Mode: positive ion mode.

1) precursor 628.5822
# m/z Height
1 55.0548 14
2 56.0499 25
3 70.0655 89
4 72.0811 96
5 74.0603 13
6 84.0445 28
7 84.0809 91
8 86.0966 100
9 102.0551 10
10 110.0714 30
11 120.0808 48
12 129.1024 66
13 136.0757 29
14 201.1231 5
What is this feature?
Ranked ion formulas (unconfirmed): C45H74N+, score 0.71. Low-mass fragments fit 120.0808 C8H10N+, 86.0966 C5H12N+, 84.0809 C5H10N+, 72.0811 C4H10N+, 70.0655 C4H8N+, 56.0499 C3H6N+, 55.0548 C4H7+. Observed at 4.1 min.

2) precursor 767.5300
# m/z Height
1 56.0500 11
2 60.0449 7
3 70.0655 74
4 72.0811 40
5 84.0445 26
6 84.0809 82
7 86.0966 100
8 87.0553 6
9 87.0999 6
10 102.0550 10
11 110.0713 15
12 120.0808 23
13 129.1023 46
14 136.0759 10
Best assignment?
Low-mass fragments fit 136.0759 C8H10NO+, 129.1023 C6H13N2O+, 120.0808 C8H10N+, 110.0713 C5H8N3+, 102.0550 C4H8NO2+, 87.0553 C3H7N2O+, 86.0966 C5H12N+, 84.0809 C5H10N+, 84.0445 C4H6NO+, 72.0811 C4H10N+, 70.0655 C4H8N+, 60.0449 C2H6NO+, 56.0500 C3H6N+. Observed at 4.2 min.

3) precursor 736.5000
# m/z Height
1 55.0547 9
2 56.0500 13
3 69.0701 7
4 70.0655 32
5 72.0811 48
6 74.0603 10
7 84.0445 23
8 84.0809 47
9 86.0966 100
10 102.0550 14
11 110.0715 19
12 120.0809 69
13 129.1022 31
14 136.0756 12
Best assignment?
Low-mass fragments fit 136.0756 C8H10NO+, 129.1022 C6H13N2O+, 120.0809 C8H10N+, 110.0715 C5H8N3+, 102.0550 C4H8NO2+, 86.0966 C5H12N+, 84.0809 C5H10N+, 84.0445 C4H6NO+, 74.0603 C3H8NO+, 72.0811 C4H10N+, 70.0655 C4H8N+, 69.0701 C5H9+, 56.0500 C3H6N+, 55.0547 C4H7+. Observed at 4.4 min.

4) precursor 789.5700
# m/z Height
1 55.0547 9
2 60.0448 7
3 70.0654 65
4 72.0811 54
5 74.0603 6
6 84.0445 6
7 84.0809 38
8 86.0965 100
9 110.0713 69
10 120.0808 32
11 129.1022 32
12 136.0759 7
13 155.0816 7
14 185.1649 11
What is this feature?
Low-mass fragments fit 155.0816 C7H11N2O2+, 136.0759 C8H10NO+, 129.1022 C6H13N2O+, 120.0808 C8H10N+, 110.0713 C5H8N3+, 86.0965 C5H12N+, 84.0809 C5H10N+, 84.0445 C4H6NO+, 74.0603 C3H8NO+, 72.0811 C4H10N+, 70.0654 C4H8N+, 60.0448 C2H6NO+, 55.0547 C4H7+. Observed at 4.4 min.

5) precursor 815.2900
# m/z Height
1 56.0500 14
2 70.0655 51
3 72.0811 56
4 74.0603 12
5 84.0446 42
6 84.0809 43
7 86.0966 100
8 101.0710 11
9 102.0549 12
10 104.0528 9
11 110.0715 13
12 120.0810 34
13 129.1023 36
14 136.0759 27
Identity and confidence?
Low-mass fragments fit 136.0759 C8H10NO+, 129.1023 C6H13N2O+, 120.0810 C8H10N+, 110.0715 C5H8N3+, 102.0549 C4H8NO2+, 101.0710 C4H9N2O+, 86.0966 C5H12N+, 84.0809 C5H10N+, 84.0446 C4H6NO+, 74.0603 C3H8NO+, 72.0811 C4H10N+, 70.0655 C4H8N+, 56.0500 C3H6N+. Observed at 4.8 min.

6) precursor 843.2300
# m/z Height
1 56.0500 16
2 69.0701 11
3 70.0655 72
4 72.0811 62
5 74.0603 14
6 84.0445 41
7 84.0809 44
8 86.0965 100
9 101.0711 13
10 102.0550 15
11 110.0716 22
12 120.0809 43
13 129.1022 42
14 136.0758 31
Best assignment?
Low-mass fragments fit 136.0758 C8H10NO+, 129.1022 C6H13N2O+, 120.0809 C8H10N+, 110.0716 C5H8N3+, 102.0550 C4H8NO2+, 101.0711 C4H9N2O+, 86.0965 C5H12N+, 84.0809 C5H10N+, 84.0445 C4H6NO+, 74.0603 C3H8NO+, 72.0811 C4H10N+, 70.0655 C4H8N+, 69.0701 C5H9+, 56.0500 C3H6N+. Observed at 4.9 min.

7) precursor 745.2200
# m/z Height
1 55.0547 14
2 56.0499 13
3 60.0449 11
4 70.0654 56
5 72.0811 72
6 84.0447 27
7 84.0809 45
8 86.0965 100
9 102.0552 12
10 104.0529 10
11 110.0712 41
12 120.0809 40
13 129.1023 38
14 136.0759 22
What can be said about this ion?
Ranked ion formulas (unconfirmed): C33H37N4O16+, score 0.17. Low-mass fragments fit 136.0759 C8H10NO+, 129.1023 C6H13N2O+, 120.0809 C8H10N+, 110.0712 C5H8N3+, 102.0552 C4H8NO2+, 86.0965 C5H12N+, 84.0809 C5H10N+, 84.0447 C4H6NO+, 72.0811 C4H10N+, 70.0654 C4H8N+, 60.0449 C2H6NO+, 56.0499 C3H6N+, 55.0547 C4H7+. Observed at 5.1 min.

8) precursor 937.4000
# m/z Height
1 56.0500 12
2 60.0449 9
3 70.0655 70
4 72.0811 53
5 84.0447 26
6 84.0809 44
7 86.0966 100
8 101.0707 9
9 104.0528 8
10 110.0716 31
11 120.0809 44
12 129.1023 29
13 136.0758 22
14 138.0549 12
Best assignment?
Low-mass fragments fit 138.0549 C7H8NO2+, 136.0758 C8H10NO+, 129.1023 C6H13N2O+, 120.0809 C8H10N+, 110.0716 C5H8N3+, 101.0707 C4H9N2O+, 86.0966 C5H12N+, 84.0809 C5H10N+, 84.0447 C4H6NO+, 72.0811 C4H10N+, 70.0655 C4H8N+, 60.0449 C2H6NO+, 56.0500 C3H6N+. Observed at 5.2 min.

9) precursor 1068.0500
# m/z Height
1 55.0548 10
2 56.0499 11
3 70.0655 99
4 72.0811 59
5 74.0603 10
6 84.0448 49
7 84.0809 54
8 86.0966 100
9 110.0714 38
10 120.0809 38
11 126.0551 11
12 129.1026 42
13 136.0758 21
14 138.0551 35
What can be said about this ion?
Low-mass fragments fit 138.0551 C7H8NO2+, 136.0758 C8H10NO+, 129.1026 C6H13N2O+, 126.0551 C6H8NO2+, 120.0809 C8H10N+, 110.0714 C5H8N3+, 86.0966 C5H12N+, 84.0809 C5H10N+, 84.0448 C4H6NO+, 74.0603 C3H8NO+, 72.0811 C4H10N+, 70.0655 C4H8N+, 56.0499 C3H6N+, 55.0548 C4H7+. Observed at 5.2 min.

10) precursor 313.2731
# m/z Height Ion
1 51.0072 6 H3O3+
2 57.0340 9 C3H5O+
3 57.0704 64 C4H9+
4 71.0860 52 C5H11+
5 81.0703 10 C6H9+
6 83.0858 14 C6H11+
7 85.1012 27 C6H13+
8 89.0596 6
9 95.0856 31 C7H11+
10 171.0244 7
11 313.2729 100 C19H37O3+ (precursor)
Best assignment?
Probably MG 16:0, C19H38O4, as [M+H-H2O]+. Confidence 0.81. Observed at 9.4 min.

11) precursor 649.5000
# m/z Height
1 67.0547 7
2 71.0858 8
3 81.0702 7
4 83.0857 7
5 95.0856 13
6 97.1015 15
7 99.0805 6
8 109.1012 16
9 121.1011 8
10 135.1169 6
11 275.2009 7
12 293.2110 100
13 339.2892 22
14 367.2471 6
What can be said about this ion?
Ranked ion formulas (unconfirmed): C34H69N2O9+, score 0.38. Low-mass fragments fit 135.1169 C10H15+, 121.1011 C9H13+, 109.1012 C8H13+, 99.0805 C6H11O+, 97.1015 C7H13+, 95.0856 C7H11+, 83.0857 C6H11+, 81.0702 C6H9+, 71.0858 C5H11+, 67.0547 C5H7+. Observed at 9.6 min.

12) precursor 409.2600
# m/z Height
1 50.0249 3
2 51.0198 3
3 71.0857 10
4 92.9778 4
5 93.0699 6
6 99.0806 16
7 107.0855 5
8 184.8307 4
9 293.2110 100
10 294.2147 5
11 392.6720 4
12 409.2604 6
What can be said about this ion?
Ranked ion formulas (unconfirmed): C24H33N4O2+, score 0.56. If right, neutral C24H32N4O2, [M+H]+. Assuming C24H33N4O2+: assigned ions: 107.0855 C8H11+, 99.0806 C6H11O+, 93.0699 C7H9+, 71.0857 C5H11+. Observed at 9.8 min.

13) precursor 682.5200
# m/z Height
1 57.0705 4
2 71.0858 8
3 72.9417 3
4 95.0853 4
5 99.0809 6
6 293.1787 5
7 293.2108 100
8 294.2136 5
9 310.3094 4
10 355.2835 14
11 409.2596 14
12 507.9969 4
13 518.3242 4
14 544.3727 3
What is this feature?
Low-mass fragments fit 99.0809 C6H11O+, 71.0858 C5H11+. Observed at 9.8 min.

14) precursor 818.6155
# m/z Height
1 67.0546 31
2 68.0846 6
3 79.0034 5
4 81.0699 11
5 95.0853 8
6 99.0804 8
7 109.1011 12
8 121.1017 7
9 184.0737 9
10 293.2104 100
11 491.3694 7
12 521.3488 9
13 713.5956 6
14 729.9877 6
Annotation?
Low-mass fragments fit 121.1017 C9H13+, 109.1011 C8H13+, 99.0804 C6H11O+, 95.0853 C7H11+, 81.0699 C6H9+, 67.0546 C5H7+. Observed at 9.8 min.

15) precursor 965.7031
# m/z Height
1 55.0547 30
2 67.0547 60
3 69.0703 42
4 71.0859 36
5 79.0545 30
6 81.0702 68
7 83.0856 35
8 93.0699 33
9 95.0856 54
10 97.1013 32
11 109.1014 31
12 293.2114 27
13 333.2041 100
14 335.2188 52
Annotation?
Low-mass fragments fit 109.1014 C8H13+, 97.1013 C7H13+, 95.0856 C7H11+, 93.0699 C7H9+, 83.0856 C6H11+, 81.0702 C6H9+, 79.0545 C6H7+, 71.0859 C5H11+, 69.0703 C5H9+, 67.0547 C5H7+, 55.0547 C4H7+. Observed at 10.6 min.

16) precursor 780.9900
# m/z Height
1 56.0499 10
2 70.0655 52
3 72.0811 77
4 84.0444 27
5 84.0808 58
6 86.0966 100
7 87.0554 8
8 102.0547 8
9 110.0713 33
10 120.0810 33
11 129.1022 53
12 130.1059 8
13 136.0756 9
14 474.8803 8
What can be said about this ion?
Low-mass fragments fit 136.0756 C8H10NO+, 129.1022 C6H13N2O+, 120.0810 C8H10N+, 110.0713 C5H8N3+, 102.0547 C4H8NO2+, 87.0554 C3H7N2O+, 86.0966 C5H12N+, 84.0808 C5H10N+, 84.0444 C4H6NO+, 72.0811 C4H10N+, 70.0655 C4H8N+, 56.0499 C3H6N+. Observed at 12.0 min.

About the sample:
Source: Mus musculus
Instrument: Q Exactive
Preparation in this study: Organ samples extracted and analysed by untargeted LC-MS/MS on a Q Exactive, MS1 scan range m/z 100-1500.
Material: thymus
Sex: female
Data set: ABX 3D Mouse Plates 22-28
Repository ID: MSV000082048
